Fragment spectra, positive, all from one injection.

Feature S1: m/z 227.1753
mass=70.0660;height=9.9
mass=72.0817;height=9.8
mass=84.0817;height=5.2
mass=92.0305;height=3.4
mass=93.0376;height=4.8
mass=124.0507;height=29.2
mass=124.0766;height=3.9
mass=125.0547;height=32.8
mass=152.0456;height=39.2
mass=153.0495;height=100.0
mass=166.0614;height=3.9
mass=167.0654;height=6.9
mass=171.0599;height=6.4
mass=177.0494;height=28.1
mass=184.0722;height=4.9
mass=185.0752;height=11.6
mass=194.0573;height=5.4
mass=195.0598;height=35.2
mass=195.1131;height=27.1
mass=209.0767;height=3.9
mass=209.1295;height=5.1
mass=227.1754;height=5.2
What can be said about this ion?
Ion formula probably C12H23N2O2+. The call may need more than this one scan. Some main peaks are unassigned, so the spectrum may be mixed. Retention time: 4.6 min.

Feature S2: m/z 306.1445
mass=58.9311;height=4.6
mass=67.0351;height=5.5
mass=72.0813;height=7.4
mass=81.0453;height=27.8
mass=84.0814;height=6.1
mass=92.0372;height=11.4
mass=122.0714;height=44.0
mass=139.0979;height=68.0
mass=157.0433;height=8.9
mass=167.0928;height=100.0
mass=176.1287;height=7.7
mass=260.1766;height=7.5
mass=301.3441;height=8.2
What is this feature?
Fragments with one fitting formula: 139.0979 C6H11N4+, 122.0714 C6H8N3+, 84.0814 C5H10N+, 81.0453 C4H5N2+, 72.0813 C4H10N+. Formula: undetermined. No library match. Retention time: 4.6 min.

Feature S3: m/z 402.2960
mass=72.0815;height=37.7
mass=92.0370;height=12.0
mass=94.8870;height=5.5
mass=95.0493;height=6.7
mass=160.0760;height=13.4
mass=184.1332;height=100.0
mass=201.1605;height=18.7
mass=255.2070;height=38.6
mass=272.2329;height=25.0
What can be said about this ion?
Fragments with one fitting formula: 95.0493 C6H7O+, 72.0815 C4H10N+. Ranked ion formulas (unconfirmed): C20H40N3O5+ (83% of fragment height). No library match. Retention time: 4.6 min.

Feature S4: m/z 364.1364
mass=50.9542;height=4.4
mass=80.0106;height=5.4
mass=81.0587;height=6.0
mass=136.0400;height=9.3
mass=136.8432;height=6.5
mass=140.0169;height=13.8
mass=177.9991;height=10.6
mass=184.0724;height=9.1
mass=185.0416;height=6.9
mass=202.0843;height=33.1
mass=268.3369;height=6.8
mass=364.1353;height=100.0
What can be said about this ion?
Losses from the precursor: C6H10O5 to 202.0843. Formula: undetermined. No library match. Retention time: 4.7 min.

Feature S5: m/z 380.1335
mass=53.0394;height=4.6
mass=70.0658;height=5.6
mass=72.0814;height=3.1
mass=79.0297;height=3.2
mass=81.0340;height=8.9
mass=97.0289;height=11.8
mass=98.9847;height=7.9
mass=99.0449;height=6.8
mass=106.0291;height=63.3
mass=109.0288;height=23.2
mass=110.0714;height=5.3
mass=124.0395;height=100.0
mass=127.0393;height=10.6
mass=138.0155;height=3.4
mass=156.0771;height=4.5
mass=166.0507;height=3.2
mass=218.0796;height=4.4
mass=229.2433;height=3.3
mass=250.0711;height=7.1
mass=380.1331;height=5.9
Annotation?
Fragments with one fitting formula: 127.0393 C6H7O3+, 124.0395 C6H6NO2+, 110.0714 C5H8N3+, 109.0288 C6H5O2+, 99.0449 C5H7O2+, 97.0289 C5H5O2+, 81.0340 C5H5O+, 70.0658 C4H8N+. Formula: undetermined. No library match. Retention time: 4.7 min.

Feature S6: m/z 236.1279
mass=60.9529;height=6.0
mass=84.0810;height=7.2 C5H10N+
mass=90.0642;height=5.2
mass=146.8327;height=5.1
mass=152.0571;height=22.0
mass=178.0725;height=14.4
mass=185.1538;height=5.3
mass=192.0887;height=17.3
mass=204.1025;height=100.0 C12H14NO2+ (loss of CH4O)
mass=218.1295;height=8.8
mass=236.1301;height=83.4 C13H18NO3+ precursor
What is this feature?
Ion formula probably C13H18NO3+. Retention time: 4.7 min.

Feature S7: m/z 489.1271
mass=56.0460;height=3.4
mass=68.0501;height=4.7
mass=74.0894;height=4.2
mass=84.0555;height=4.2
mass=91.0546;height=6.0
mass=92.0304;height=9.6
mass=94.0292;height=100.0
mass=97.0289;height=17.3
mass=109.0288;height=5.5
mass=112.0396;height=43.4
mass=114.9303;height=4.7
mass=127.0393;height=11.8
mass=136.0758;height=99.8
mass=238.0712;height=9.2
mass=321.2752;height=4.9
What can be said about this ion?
Fragments with one fitting formula: 136.0758 C8H10NO+, 127.0393 C6H7O3+, 112.0396 C5H6NO2+, 109.0288 C6H5O2+, 97.0289 C5H5O2+, 94.0292 C5H4NO+, 91.0546 C7H7+. Formula: undetermined. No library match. Retention time: 4.7 min.

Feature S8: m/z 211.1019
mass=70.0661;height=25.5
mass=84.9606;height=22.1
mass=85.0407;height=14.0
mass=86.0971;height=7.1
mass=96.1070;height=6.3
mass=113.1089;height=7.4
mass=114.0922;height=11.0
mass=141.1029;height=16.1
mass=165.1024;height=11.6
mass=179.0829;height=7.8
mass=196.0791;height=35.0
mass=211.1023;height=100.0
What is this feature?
Formula: undetermined. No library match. Retention time: 4.7 min.

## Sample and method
Source: Caenorhabditis elegans
MS platform: Q Exactive HF
Method: MS2 acquisition: prm
Genotype: wild type (N2)
Material: worm body (endo-metabolome)
Project: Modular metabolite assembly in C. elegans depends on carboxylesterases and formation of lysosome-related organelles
